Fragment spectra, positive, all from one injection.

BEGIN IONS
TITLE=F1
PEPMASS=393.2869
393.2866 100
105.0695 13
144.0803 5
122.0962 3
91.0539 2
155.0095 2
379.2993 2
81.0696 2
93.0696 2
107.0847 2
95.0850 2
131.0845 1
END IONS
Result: [M+Na]+ of C24H38N2O; probably tryptamine-C14:0, CCCCCCCCCCCCCC(=O)NCCc1c[nH]c2ccccc12 or a near isomer. Likely class: Indoles and derivatives. Another ion of the same compound would help confirm this. RT = 824 s

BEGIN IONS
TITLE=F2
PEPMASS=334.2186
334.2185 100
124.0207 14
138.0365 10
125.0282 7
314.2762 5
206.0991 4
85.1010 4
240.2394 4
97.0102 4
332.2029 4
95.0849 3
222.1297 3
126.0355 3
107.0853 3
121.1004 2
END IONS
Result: Fragment formulas: 206.0991 C12H16NS+, 138.0365 C7H8NS+, 124.0207 C6H6NS+, 85.1010 C6H13+. Ion formula probably C20H32NOS+. RT = 838 s

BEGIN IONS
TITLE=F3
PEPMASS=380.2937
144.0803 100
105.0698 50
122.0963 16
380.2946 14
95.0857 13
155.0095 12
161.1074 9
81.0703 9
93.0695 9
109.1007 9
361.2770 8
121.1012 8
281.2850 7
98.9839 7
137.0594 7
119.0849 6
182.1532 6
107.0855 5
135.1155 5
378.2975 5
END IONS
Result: A weak lead: FA 18:4 amide of phenethylamine, C26H37NO, [M+H]+. RT = 856 s

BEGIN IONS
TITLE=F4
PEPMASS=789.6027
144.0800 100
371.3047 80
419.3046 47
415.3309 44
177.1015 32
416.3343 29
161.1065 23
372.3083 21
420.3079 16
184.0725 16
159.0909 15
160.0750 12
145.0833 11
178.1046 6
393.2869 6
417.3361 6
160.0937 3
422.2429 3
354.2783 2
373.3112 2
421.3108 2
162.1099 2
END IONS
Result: Ion formula probably C52H77N4O2+. Another ion of the same compound would help confirm this. RT = 826 s

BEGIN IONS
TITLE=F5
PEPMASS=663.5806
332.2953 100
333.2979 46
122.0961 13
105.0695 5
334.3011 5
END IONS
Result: Likely formula C22H37NO ([2M+H]+, ion C44H75N2O2+). Another ion of the same compound would help confirm this. RT = 851 s

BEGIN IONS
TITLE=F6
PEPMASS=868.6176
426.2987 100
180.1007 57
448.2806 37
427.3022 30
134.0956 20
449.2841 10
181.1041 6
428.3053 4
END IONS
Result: Likely formula C27H39NO3 ([2M+NH4]+, ion C54H82N3O6+). Another ion of the same compound would help confirm this. RT = 838 s

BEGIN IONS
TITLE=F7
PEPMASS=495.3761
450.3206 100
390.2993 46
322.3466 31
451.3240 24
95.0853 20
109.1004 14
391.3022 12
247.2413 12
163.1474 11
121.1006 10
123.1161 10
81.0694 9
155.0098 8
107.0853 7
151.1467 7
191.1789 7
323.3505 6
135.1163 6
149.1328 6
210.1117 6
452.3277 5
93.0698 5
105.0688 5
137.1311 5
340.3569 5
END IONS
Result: Precursor loses C2H7N to 450.3206. Ion formula probably C28H51N2O5+. RT = 847 s

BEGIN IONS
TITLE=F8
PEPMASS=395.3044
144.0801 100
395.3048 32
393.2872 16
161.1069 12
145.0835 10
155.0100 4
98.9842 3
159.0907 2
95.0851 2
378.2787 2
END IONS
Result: Likely formula C26H38N2O ([M+H]+, ion C26H39N2O+). Likely class: Indoles and derivatives. RT = 829 s

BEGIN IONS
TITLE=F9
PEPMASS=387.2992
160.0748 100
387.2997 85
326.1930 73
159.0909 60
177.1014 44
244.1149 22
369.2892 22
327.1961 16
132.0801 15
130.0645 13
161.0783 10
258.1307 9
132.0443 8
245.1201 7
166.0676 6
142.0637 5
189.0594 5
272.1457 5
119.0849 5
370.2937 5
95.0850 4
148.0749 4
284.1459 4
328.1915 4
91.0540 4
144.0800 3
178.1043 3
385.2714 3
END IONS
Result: Precursor loses H2O to 369.2892. Likely formula C24H38N2O2 ([M+H]+, ion C24H39N2O2+). Likely class: Indoles and derivatives. RT = 826 s.
Chance of each structure for C24H38N2O2 [M+H]+: N-[2-(5-hydroxy-1H-indol-3-yl)ethyl]tetradecanamide, CCCCCCCCCCCCCC(=O)NCCc1c[nH]c2ccc(O)cc12 (in silico) 0.11; other 0.89

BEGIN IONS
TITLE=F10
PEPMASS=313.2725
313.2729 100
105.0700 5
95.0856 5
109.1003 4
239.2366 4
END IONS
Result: Composition C19H37O3+; not identified further. RT = 842 s

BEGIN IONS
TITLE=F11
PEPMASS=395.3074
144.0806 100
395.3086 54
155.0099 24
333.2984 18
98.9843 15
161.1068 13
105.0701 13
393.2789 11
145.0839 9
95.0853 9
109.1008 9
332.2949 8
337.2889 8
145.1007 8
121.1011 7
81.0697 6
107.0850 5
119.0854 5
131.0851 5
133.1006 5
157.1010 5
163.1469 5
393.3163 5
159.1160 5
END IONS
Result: Fragments with one fitting formula: 161.1068 C10H13N2+, 144.0806 C10H10N+, 105.0701 C8H9+. RT = 851 s

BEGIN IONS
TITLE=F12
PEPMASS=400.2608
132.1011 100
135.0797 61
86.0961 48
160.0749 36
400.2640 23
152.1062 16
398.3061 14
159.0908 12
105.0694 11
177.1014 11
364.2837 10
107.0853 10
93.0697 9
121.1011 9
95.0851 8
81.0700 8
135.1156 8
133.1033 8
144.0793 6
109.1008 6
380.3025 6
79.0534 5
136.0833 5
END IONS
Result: Ion formula probably C26H35NNaO+. Another ion of the same compound would help confirm this. RT = 822 s

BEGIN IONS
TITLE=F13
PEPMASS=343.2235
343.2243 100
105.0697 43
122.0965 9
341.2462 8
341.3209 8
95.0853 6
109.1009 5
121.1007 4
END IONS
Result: Ion formula probably C20H32NaO3+. RT = 854 s

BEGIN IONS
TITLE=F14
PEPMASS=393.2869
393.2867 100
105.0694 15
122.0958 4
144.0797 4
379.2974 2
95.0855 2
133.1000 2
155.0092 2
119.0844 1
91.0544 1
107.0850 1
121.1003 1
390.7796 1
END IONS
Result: [M+Na]+ of C24H38N2O; probably tryptamine-C14:0, CCCCCCCCCCCCCC(=O)NCCc1c[nH]c2ccccc12 or a near isomer. Likely class: Indoles and derivatives. Another ion of the same compound would help confirm this. RT = 823 s

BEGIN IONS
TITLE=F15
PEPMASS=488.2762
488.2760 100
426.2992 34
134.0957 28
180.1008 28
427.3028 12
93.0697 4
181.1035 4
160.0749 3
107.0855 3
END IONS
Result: Composition C26H43KNO5+; not identified further. Another ion of the same compound would help confirm this. RT = 844 s

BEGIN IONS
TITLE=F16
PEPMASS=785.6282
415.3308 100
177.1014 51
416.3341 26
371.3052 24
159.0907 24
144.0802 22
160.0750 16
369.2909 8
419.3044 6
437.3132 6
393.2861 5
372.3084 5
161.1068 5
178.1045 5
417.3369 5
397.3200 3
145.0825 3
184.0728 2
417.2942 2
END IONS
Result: Fragments with one fitting formula: 161.1068 C10H13N2+, 159.0907 C10H11N2+, 144.0802 C10H10N+. RT = 828 s

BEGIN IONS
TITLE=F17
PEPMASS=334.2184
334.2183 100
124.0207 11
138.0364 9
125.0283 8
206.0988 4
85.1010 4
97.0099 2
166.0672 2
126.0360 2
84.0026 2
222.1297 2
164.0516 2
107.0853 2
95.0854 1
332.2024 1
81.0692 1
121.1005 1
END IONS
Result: Fragments: 206.0988 C12H16NS+, 166.0672 C9H12NS+, 138.0364 C7H8NS+, 124.0207 C6H6NS+, 97.0099 C5H5S+, 85.1010 C6H13+. Ion formula probably C20H32NOS+. RT = 836 s

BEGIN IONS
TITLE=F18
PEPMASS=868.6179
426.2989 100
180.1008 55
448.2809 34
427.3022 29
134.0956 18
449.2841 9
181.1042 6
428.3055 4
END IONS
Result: Likely formula C27H39NO3 ([2M+NH4]+, ion C54H82N3O6+). Another ion of the same compound would help confirm this. RT = 837 s

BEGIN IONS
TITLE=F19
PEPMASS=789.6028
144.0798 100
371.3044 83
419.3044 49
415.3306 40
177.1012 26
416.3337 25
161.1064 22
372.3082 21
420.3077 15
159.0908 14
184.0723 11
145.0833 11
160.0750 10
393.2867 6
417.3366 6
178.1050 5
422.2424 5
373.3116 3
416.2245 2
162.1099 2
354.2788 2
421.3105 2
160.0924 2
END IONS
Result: Ion formula probably C52H77N4O2+. Another ion of the same compound would help confirm this. RT = 825 s

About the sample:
Source: Callyspongia (sponge)
Sample: material: frozen sponge tissue; method: C18 reversed phase, positive ESI, Bruker ImpactII Qq-TOF; extract: dichloromethane-methanol (1:1); setting: Solomon Islands
Title: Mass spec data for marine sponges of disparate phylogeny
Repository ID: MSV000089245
